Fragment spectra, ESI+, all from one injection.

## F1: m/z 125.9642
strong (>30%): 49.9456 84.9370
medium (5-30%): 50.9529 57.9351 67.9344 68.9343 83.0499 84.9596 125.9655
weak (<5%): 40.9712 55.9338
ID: Reads as inorganic or metal-containing ion. A better scan would help confirm this. (p = 0.78). tR 17.5 min.

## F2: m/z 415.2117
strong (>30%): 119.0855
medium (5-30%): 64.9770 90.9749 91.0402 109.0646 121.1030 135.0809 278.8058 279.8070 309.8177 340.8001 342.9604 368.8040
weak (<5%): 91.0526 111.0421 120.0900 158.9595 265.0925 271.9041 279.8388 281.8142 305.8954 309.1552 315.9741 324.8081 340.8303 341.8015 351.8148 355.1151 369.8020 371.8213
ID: Ion formula probably C24H31O6+. (p = 0.54). tR 17.5 min.
Assigned peaks: 135.0809: C9H11O+; 119.0855: C9H11+; 109.0646: C7H9O+

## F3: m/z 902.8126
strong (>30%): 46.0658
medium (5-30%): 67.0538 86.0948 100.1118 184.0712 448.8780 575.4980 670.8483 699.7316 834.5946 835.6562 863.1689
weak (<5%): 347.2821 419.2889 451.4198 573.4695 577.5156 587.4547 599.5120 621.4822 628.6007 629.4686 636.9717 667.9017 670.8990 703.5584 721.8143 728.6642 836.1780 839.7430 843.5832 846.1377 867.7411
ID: Ion formula probably C57H108NO6+. (p = 0.57). tR 17.5 min.
Assigned peaks: 699.7316: C49H95O+; 67.0538: C5H7+

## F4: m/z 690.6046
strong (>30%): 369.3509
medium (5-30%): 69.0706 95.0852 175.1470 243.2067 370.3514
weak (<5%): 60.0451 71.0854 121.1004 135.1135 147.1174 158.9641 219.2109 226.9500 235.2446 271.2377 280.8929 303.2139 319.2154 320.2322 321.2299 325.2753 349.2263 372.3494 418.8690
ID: Ion formula probably C43H80NO5+. tR 17.5 min.
Assigned peaks: 369.3509: C27H45+; 175.1470: C13H19+; 121.1004: C9H13+; 95.0852: C7H11+; 69.0706: C5H9+

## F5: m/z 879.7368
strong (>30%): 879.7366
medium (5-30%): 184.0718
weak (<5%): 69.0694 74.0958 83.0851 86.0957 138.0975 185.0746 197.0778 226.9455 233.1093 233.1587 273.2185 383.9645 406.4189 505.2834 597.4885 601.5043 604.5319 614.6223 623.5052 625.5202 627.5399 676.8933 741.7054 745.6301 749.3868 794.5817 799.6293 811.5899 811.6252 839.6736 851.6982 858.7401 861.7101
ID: Fragments with one fitting formula: 86.0957 C5H12N+, 83.0851 C6H11+, 74.0958 C4H12N+, 69.0694 C5H9+. No confident formula. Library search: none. tR 17.6 min.

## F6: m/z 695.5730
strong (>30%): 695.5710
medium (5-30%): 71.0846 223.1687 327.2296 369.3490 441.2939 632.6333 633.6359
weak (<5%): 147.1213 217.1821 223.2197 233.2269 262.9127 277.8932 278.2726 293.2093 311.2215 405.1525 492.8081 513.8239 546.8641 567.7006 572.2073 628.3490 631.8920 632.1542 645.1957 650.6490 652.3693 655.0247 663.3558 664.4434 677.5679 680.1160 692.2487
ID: Probably CE 20:4, C47H76O2, as [M+Na]+. tR 17.7 min.

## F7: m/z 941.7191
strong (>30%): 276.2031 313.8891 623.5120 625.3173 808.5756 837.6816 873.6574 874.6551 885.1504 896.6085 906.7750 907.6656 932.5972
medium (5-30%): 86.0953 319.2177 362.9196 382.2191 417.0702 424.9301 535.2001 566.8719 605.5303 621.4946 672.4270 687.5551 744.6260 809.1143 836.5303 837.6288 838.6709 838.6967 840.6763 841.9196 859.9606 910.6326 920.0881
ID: Precursor loses C5H8 to 873.6574. Fragments with one fitting formula: 86.0953 C5H12N+. Commonly read as 86.0953 (leucine or isoleucine immonium), though other structures fit. No confident formula. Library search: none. tR 17.7 min.

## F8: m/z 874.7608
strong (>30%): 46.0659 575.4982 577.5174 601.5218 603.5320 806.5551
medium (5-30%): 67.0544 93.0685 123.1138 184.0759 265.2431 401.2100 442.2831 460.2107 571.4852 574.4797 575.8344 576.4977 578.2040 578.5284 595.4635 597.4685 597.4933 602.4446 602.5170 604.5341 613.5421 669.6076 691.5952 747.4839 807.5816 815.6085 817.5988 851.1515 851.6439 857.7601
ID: Fragments with one fitting formula: 67.0544 C5H7+, 46.0659 C2H8N+. No confident formula. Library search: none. tR 17.7 min.

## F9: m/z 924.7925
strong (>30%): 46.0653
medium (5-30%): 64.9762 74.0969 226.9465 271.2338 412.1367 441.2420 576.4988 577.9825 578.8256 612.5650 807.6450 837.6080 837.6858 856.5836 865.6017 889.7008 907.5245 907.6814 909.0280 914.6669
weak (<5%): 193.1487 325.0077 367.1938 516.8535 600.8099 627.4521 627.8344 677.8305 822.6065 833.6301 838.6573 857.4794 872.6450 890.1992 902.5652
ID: Fragments with one fitting formula: 74.0969 C4H12N+, 46.0653 C2H8N+. No confident formula. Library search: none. tR 17.7 min.

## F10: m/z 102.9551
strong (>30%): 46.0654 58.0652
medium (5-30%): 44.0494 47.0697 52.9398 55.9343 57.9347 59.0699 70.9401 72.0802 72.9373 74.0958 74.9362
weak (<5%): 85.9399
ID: No confident formula. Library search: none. tR 17.8 min.

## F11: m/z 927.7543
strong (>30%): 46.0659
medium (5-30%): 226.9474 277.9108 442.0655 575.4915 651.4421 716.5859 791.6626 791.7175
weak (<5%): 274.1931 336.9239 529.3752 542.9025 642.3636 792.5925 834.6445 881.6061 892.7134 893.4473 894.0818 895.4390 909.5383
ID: Ion formula probably C53H104N2O8P+. (p = 0.52). tR 17.8 min.
Assigned peaks: 46.0659: C2H8N+

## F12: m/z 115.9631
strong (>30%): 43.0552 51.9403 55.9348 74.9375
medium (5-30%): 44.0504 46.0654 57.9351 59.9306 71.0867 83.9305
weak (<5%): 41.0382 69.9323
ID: Reads as inorganic or metal-containing ion. (p = 0.80). tR 17.9 min.

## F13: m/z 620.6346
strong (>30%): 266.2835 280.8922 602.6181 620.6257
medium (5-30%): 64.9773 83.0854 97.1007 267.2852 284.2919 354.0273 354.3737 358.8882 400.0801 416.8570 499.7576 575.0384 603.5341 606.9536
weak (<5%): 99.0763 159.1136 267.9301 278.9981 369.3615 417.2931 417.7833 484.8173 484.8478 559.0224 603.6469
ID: Fragments with one fitting formula: 97.1007 C7H13+, 83.0854 C6H11+. No confident formula. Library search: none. tR 17.9 min.

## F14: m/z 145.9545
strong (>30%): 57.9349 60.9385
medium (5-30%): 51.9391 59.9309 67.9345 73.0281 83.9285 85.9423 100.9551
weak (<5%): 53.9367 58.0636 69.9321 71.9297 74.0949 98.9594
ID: Reads as inorganic or metal-containing ion. (p = 0.80). tR 18.0 min.

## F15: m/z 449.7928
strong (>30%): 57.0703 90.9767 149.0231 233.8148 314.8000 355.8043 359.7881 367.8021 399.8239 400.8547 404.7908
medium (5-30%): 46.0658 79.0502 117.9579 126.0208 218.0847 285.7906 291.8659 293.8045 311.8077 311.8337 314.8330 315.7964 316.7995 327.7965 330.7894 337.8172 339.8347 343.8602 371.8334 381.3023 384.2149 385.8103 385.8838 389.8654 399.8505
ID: Fragments with one fitting formula: 57.0703 C4H9+, 46.0658 C2H8N+. No confident formula. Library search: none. tR 18.0 min.

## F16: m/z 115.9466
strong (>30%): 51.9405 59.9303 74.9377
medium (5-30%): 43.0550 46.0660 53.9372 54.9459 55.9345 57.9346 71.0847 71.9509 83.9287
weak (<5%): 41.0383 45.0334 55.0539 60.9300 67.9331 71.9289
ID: Reads as inorganic or metal-containing ion. (p = 0.80). tR 18.0 min.

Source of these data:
Organism or sample type: Homo sapiens
Mass spectrometer: 6545 Q-TOF LC/MS
Method: reversed-phase LC
Dose: 5 uL injection
Data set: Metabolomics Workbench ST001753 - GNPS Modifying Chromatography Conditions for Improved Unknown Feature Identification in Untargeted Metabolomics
Keywords: GNPS
